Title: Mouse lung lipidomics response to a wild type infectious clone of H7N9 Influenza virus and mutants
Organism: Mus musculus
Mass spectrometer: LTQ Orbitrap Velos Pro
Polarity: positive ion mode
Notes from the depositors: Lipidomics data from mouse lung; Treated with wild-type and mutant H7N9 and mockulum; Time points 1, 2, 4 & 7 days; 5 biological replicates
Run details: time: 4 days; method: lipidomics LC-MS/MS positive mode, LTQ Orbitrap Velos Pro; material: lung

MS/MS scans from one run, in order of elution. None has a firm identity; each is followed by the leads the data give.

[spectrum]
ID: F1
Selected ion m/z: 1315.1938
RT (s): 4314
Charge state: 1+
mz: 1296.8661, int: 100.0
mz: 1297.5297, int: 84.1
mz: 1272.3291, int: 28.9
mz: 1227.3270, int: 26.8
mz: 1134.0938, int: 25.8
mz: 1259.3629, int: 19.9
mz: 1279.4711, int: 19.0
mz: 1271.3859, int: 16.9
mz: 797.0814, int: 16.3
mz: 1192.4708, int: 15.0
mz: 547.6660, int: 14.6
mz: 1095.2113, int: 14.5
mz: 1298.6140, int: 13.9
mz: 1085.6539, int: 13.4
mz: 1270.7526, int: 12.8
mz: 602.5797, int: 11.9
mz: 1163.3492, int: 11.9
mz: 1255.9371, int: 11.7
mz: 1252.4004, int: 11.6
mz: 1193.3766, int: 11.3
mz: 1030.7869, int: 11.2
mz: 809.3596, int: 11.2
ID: Best ion formula, uncertain: C90H156NO4+. This ion alone may not settle the call.

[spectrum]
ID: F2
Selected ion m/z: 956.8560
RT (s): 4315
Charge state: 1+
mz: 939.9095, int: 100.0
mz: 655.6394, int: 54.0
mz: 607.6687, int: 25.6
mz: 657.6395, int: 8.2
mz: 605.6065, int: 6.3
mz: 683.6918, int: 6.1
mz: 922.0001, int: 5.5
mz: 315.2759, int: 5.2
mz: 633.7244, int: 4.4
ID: Best ion formula, uncertain: C61H114NO6+. Much of the strong signal is not assigned to this ion.

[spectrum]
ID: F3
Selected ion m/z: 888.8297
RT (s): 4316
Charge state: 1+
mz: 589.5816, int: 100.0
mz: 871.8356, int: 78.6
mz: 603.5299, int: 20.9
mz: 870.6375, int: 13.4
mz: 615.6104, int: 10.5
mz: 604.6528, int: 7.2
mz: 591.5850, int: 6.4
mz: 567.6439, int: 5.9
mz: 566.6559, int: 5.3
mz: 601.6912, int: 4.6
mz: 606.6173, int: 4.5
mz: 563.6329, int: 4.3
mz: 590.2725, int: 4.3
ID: Best ion formula, uncertain: C57H110NO5+. A better scan would help confirm this.

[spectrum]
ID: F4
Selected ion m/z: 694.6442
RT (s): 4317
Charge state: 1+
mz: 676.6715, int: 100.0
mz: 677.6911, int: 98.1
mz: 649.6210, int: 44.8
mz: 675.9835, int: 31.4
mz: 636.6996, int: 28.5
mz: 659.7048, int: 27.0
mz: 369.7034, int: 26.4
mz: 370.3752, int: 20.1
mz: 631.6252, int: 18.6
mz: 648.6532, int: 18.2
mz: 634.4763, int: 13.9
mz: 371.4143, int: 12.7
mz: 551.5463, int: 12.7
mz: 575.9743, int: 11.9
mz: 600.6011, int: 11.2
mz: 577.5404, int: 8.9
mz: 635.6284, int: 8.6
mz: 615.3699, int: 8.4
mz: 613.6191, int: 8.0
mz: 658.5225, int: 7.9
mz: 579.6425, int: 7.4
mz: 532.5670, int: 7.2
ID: Likely inorganic or metal-containing ion. Estimated probability 0.65.

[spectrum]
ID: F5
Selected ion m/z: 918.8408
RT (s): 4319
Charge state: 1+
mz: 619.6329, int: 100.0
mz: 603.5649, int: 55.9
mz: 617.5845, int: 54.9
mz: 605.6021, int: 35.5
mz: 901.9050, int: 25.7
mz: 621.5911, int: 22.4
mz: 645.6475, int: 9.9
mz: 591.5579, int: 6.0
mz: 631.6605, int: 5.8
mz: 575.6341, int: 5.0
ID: Best ion formula, uncertain: C58H112NO6+.

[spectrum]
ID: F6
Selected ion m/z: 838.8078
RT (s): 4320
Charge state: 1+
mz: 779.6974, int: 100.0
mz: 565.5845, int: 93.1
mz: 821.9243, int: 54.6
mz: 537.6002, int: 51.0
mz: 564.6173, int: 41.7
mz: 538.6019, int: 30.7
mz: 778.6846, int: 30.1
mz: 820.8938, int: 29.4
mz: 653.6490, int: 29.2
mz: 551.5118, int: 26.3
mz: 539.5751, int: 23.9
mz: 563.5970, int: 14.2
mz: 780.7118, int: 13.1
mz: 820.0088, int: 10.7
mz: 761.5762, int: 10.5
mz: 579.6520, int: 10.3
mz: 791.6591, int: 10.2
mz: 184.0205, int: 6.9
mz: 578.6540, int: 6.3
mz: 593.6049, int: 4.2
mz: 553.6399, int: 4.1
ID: Best ion formula, uncertain: C53H106NO5+. What was isolated is the M+2 isotope of that ion.

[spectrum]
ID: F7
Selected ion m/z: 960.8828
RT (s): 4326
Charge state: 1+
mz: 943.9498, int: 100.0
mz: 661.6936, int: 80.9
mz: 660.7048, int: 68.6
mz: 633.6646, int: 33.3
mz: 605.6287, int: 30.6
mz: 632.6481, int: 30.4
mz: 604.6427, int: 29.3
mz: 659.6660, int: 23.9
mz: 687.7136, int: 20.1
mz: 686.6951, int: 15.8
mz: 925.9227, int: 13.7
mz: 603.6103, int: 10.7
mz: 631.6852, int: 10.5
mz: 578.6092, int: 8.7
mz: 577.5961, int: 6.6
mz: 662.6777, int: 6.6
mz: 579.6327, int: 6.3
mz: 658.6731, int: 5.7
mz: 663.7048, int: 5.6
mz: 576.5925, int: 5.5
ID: Best ion formula, uncertain: C61H116NO6+. What was isolated is the M+2 isotope of that ion.

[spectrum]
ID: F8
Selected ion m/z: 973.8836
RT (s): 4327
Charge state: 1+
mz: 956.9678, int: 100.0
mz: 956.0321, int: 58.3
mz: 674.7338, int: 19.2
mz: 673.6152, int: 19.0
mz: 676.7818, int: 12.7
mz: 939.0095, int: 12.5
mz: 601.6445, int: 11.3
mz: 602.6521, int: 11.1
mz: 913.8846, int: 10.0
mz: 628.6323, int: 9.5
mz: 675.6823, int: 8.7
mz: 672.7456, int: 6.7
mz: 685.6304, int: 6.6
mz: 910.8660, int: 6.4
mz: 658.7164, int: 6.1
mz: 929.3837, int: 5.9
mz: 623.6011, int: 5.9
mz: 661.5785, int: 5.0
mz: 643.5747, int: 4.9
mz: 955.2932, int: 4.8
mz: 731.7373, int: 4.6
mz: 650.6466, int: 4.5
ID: Best ion formula, uncertain: C61H117N2O6+. This ion alone may not settle the call.
